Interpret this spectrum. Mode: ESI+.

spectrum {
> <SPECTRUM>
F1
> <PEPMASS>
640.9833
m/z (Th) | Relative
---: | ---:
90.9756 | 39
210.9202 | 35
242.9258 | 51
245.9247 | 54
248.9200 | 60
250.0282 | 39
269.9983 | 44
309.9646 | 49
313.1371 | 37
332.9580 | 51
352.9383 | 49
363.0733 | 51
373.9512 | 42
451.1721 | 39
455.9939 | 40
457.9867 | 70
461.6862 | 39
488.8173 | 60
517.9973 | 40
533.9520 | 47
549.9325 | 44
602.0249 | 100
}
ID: Reads as inorganic or metal-containing ion. Eluted at 98 s.

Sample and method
Species: Homo sapiens
Mass spectrometer: maXis
Study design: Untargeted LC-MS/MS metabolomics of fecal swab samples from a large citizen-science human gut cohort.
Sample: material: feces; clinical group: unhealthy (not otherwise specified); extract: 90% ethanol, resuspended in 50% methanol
Title: AmericanGut3K dataset
Keywords: Fecal
